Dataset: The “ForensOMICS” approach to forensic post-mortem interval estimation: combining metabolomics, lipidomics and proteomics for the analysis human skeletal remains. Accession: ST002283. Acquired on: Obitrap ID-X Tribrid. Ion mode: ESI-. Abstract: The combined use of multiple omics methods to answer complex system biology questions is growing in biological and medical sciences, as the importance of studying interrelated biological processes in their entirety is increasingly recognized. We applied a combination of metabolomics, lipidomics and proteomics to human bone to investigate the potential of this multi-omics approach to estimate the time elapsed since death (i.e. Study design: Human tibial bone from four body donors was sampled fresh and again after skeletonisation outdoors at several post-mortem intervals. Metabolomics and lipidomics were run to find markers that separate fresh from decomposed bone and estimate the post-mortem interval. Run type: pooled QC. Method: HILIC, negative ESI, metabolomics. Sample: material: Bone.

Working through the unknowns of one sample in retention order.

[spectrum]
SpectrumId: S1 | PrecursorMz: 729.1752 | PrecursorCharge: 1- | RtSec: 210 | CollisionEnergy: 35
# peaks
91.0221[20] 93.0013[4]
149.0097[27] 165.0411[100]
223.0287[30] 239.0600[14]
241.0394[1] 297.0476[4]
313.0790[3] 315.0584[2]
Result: Unassigned.

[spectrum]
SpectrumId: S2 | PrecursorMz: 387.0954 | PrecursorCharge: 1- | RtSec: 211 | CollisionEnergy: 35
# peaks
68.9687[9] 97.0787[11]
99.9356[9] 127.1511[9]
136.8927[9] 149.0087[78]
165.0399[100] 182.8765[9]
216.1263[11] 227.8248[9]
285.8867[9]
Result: Ranked ion formulas (unconfirmed): C13H25O9P2- 0.22.

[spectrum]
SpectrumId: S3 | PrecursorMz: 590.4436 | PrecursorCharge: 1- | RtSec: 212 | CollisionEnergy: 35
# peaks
80.9646[1](HO3S-) 211.2060[1](C14H27O-)
333.2092[3](C17H33O4S-) 350.2356[6](C17H36NO4S-)
378.2309[1](C18H36NO5S-) 590.4439[100](C32H64NO6S- precursor)
Result: Best ion formula, uncertain: C32H64NO6S-.
Possible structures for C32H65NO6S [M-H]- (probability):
- CC(C)CCCCCCCCCCCC(O)C(CS(=O)(=O)O)NC(=O)C(O)CCCCCCCCCCC(C)C (15%)
- CCCCCCCCCCCCCCC(O)C(CS(=O)(=O)O)NC(=O)C(O)CCCCCCCCCCCCC (8%)
- not listed (77%)

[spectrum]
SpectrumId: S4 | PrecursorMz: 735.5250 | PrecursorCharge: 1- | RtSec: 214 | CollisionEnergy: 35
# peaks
130.0865[8](C6H12NO2-) 140.0708[1]
168.1132[7](C8H14N3O-) 181.0974[2]
186.1239[6](C8H16N3O2-) 199.1806[3]
243.1696[2] 280.2627[2]
312.2643[4] 349.2841[4]
381.2863[1] 410.1091[1]
425.2752[6](C21H37N4O5-) 432.3223[1]
432.3572[37](C26H46N3O2-) 450.3676[38](C26H48N3O3-)
462.3683[2] 480.3784[22]
615.5182[2] 689.5190[100](C39H69N4O6- loss of CH2O2)
Result: Best ion formula, uncertain: C40H71N4O8-.

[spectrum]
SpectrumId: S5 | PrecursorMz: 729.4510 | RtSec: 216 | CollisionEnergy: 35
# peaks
91.0221[30] 93.0012[4]
112.9858[6](C2H2NaO4-) 137.9220[2]
149.0097[31](C4H5O6-) 165.0411[100](C5H9O6-)
193.0843[2] 208.7966[2]
223.0288[35] 233.1157[4]
237.9716[2] 239.0601[15]
270.8302[2] 281.2490[11](C18H33O2-)
281.9039[2] 297.0475[5]
305.2241[2] 311.2234[6](C18H31O4-)
313.0776[4] 326.9926[2]
349.2369[4] 507.1408[2]
612.4500[2] 615.4622[18]
642.5051[2] 661.4683[3]
691.5310[3]
Result: Best ion formula, uncertain: C40H66NaO10-. Another ion of the same compound would help confirm this. The spectrum may be mixed.

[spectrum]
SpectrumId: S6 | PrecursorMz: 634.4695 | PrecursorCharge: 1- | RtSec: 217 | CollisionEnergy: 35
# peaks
80.9647[1] 122.1275[1]
153.0977[1] 168.1092[1]
263.7918[1] 301.2355[2](C17H33O4-)
333.2086[2] 350.2353[25](C17H36NO4S-)
368.6632[1] 408.2409[4](C19H38NO6S-)
514.8873[1] 634.4700[100](C34H68NO7S- precursor)
Result: Best ion formula, uncertain: C34H68NO7S-. Likely class: Fatty Acyls.

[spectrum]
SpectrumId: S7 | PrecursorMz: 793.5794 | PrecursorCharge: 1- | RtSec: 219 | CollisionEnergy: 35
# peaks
89.0245[3](C3H5O3-) 93.9072[4]
95.0850[4](C7H11-) 125.0964[31](C8H13O-)
148.9884[6] 187.0962[16](C9H15O4-)
255.2313[32](C16H31O2-) 263.8102[7]
269.0874[8](C9H17O9-) 311.2203[11](C18H31O4-)
327.7657[10] 388.3182[7]
499.3612[11](C28H51O7-) 555.3506[15](C30H51O9-)
793.5804[100](C46H81O10- precursor)
Result: Best ion formula, uncertain: C46H81O10-.

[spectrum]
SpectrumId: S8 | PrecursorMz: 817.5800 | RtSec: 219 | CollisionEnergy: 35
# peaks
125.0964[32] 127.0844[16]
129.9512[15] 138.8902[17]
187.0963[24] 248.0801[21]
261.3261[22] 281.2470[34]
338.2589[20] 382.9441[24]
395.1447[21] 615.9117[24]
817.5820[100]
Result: Ion formula C48H81O10-; adduct and structure open. This scan alone may not settle the call.

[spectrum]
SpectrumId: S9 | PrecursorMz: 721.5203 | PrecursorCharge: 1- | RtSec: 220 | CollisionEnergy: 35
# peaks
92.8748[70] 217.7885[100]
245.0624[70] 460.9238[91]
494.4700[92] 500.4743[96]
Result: Best ion formula, uncertain: C42H73O9-. This scan alone may not settle the call. Much of the strong signal is not assigned to this ion.

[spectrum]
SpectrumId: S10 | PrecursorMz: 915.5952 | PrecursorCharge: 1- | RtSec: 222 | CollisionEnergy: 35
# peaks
149.9412[8] 216.8002[10]
223.1991[8] 277.1797[23](C17H25O3-)
360.3245[10] 389.2307[18](C23H33O5-)
393.3663[10] 455.2315[13]
479.2657[12](C26H39O8-) 607.3962[12](C38H55O6-)
697.4252[14](C41H61O9-) 851.4614[13]
915.5922[100](C56H83O10- precursor)
Result: Best ion formula, uncertain: C56H83O10-. Another ion of the same compound would help confirm this.

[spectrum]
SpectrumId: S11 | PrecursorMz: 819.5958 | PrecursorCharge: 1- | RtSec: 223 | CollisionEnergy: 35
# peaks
111.0467[4] 125.0964[36](C8H13O-)
147.1826[6] 157.9627[6]
187.0965[18](C9H15O4-) 241.0367[6](C10H9O7-)
261.1328[12](C12H21O6-) 281.2472[29](C18H33O2-)
287.0090[6] 311.2209[15](C18H31O4-)
357.7086[6] 525.3807[14](C30H53O7-)
555.3527[15](C30H51O9-) 639.0334[7]
819.5952[100](C48H83O10- precursor)
Result: Best ion formula, uncertain: C48H83O10-.

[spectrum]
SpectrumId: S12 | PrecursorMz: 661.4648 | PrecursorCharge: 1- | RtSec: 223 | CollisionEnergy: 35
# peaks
139.1118[3] 171.1013[11](C9H15O3-)
185.1171[4] 193.0833[9](C9H14NaO3-)
197.1176[3] 201.1121[3]
211.1325[3] 219.0988[4]
233.1144[12](C12H18NaO3-) 275.2002[2]
281.2469[41] 293.2102[8]
311.2209[45] 333.2028[8]
410.7943[2] 482.2947[3]
593.4771[14] 615.3995[4]
615.4575[100](C36H64NaO6- loss of CH2O2) 661.4634[10](C37H66NaO8- precursor)
Result: Best ion formula, uncertain: C37H66NaO8-. Another ion of the same compound would help confirm this.

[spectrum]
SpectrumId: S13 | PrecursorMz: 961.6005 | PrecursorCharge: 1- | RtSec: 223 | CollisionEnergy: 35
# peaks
159.8842[2] 173.2257[2]
205.1590[3] 277.1792[17](C17H25O3-)
278.1840[4] 366.1495[3]
389.2306[8](C23H33O5-) 390.2346[7]
516.1396[3] 589.3251[4]
607.3975[7](C38H55O6-) 608.4004[10]
667.3054[3] 698.4330[5]
723.8548[3] 916.5979[100]
Result: Best ion formula, uncertain: C57H85O12-.

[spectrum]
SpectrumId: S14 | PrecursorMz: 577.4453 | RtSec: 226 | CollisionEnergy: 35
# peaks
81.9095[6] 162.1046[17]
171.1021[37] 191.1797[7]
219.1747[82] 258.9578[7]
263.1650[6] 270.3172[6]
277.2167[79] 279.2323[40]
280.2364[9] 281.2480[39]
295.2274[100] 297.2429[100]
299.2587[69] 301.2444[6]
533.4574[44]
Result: Losses from the precursor: CO2 to 533.4574. Ranked ion formulas (unconfirmed): C35H61O6- 0.85. Top candidate: [M-H]- of C35H62O6. Under C35H61O6-: assigned ions: 533.4574 C34H61O4-, 299.2587 C18H35O3-, 297.2429 C18H33O3-, 295.2274 C18H31O3-, 281.2480 C18H33O2-, 279.2323 C18H31O2-, 277.2167 C18H29O2-, 263.1650 C16H23O3-, 219.1747 C15H23O-, 191.1797 C14H23-, 171.1021 C9H15O3-. The spectrum may be mixed.

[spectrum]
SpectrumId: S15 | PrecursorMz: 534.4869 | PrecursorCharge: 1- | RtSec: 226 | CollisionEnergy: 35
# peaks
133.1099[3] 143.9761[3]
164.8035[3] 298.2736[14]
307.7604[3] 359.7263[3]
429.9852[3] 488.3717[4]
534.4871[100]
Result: Best ion formula, uncertain: C34H64NO3-. This scan alone may not settle the call.

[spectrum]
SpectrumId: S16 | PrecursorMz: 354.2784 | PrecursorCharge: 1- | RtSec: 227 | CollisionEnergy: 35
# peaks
116.0496[4](C8H6N-) 147.8099[1]
263.0752[1] 354.2784[100](C24H36NO- precursor)
Result: C24H36NO-; most likely C24H37NO as [M-H]-. No structure assigned. This scan alone may not settle the call.
